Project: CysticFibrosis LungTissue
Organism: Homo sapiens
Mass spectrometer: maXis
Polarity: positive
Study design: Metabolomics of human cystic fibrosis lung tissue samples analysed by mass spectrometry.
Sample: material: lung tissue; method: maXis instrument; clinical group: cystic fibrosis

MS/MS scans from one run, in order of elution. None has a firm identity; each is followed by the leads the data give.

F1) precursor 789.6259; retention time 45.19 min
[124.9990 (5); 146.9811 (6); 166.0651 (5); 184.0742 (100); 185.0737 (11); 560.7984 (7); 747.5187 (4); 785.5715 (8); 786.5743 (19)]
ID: Tentatively the lipid PC 36:1 (C44H86NO8P, [M+H]+). The selected precursor is its M+1 isotope peak.

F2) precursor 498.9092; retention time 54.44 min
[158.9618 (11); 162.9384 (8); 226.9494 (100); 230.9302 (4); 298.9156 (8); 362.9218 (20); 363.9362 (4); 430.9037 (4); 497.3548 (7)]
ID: Reads as inorganic or metal-containing ion.

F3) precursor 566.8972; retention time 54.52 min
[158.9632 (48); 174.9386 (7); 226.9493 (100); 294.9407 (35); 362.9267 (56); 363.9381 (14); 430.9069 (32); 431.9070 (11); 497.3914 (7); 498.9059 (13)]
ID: Reads as inorganic or metal-containing ion.

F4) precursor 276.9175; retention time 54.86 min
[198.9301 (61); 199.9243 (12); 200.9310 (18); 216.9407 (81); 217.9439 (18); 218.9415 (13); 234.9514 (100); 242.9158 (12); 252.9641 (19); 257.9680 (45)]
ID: Reads as inorganic or metal-containing ion.

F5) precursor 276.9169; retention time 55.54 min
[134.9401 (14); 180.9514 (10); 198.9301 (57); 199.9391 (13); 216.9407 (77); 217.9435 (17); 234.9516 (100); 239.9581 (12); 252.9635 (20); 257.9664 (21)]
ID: Reads as inorganic or metal-containing ion.
